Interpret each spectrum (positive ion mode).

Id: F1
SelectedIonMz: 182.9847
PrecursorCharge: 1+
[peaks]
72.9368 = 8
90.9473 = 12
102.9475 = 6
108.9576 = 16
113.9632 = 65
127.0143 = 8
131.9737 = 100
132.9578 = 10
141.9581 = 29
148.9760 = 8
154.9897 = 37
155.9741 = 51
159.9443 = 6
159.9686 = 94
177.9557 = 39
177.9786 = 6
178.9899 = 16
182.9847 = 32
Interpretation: Reads as inorganic or metal-containing ion. RT = 854 s

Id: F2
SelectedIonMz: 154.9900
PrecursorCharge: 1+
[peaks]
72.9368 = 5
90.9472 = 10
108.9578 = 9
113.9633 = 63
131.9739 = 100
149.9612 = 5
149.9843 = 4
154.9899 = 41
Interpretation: Reads as inorganic or metal-containing ion. RT = 854 s

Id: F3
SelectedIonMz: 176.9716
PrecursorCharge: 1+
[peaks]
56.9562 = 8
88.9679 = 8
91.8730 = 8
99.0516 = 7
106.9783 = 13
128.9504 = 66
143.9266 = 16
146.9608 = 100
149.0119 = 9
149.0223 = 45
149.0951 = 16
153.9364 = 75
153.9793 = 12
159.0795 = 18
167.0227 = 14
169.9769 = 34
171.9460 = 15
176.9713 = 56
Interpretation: Reads as inorganic or metal-containing ion. A better scan would help confirm this. RT = 856 s

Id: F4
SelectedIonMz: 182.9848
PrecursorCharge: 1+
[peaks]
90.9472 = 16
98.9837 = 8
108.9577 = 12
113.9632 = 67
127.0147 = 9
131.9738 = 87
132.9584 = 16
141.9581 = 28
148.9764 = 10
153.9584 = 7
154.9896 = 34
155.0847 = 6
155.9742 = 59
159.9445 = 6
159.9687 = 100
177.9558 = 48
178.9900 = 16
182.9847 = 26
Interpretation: Reads as inorganic or metal-containing ion. RT = 857 s

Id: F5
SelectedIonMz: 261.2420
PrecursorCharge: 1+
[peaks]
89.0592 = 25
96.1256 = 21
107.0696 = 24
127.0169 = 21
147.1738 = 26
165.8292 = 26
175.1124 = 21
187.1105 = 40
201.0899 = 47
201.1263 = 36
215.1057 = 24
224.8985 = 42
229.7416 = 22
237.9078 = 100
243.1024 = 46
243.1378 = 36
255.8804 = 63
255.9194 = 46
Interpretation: Small ions: 107.0696 C4H11O3+, 89.0592 C4H9O2+. Commonly read as 89.0592 (polyethylene glycol unit), though other structures fit. RT = 857 s

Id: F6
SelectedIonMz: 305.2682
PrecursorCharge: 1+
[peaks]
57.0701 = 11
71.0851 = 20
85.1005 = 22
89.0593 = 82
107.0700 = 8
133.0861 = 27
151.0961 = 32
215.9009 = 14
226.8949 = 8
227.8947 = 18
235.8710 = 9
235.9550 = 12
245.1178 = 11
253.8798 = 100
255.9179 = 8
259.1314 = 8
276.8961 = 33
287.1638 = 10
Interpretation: Ion formula C17H37O4+; adduct and structure open. Likely class: Organooxygen compounds. RT = 858 s.
Peak formulas, by exact mass: 57.0701 C4H9+ | 71.0851 C5H11+ | 85.1005 C6H13+ | 107.0700 C4H11O3+ | 151.0961 C6H15O4+

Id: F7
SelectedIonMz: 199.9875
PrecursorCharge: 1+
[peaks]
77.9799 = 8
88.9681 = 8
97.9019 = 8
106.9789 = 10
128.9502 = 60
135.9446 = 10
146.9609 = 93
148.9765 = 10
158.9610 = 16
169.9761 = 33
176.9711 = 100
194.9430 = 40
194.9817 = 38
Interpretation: Reads as inorganic or metal-containing ion. RT = 859 s

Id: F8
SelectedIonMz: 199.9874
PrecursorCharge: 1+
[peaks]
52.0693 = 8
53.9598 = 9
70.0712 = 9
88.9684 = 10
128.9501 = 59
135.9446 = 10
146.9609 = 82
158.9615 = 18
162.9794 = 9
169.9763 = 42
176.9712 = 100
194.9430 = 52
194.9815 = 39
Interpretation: Reads as inorganic or metal-containing ion. RT = 861 s

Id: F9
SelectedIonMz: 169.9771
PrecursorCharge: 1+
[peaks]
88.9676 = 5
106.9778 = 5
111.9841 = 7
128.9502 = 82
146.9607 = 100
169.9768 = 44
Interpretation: Reads as inorganic or metal-containing ion. RT = 864 s

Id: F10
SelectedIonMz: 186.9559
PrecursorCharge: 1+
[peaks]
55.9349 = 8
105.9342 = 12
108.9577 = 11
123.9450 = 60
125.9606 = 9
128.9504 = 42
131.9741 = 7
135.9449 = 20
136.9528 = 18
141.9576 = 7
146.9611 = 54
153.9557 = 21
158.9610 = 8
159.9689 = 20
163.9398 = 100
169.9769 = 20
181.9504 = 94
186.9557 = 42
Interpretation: Reads as inorganic or metal-containing ion. RT = 864 s

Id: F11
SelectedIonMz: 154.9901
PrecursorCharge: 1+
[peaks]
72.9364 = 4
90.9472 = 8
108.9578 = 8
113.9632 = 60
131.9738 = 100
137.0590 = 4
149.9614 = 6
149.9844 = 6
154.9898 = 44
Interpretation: Reads as inorganic or metal-containing ion. RT = 865 s

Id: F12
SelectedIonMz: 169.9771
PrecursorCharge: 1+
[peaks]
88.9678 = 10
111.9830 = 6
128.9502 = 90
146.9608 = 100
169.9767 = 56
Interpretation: Reads as inorganic or metal-containing ion. RT = 866 s

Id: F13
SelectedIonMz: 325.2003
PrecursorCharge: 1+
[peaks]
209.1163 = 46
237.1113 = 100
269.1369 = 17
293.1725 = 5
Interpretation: Ion C18H29O5+, likely [M+H]+ of C18H28O5; structure open. RT = 870 s.
Peak formulas, by exact mass: 209.1163 C12H17O3+ | 237.1113 C13H17O4+ | 269.1369 C14H21O5+ | 293.1725 C17H25O4+

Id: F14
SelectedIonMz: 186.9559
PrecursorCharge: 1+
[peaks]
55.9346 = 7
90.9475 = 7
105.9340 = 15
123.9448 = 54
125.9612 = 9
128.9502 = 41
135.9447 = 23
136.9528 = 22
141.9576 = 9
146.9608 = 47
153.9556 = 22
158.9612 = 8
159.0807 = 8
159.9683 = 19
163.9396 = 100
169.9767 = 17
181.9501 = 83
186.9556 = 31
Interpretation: Reads as inorganic or metal-containing ion. RT = 876 s

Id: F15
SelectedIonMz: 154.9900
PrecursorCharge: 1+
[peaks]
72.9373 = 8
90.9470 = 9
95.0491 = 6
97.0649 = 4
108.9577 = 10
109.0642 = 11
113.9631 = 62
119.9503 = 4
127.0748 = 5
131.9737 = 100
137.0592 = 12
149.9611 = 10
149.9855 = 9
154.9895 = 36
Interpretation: Reads as inorganic or metal-containing ion. RT = 879 s

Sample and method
Source given for the study: environmental samples
Acquired on: Q Exactive
This injection: material: deep seawater dissolved organic matter; setting: GOSHIP cruise, Pacific, deep water (>500 m)
Data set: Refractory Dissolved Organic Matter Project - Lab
Tags: dissolved organic matter
MassIVE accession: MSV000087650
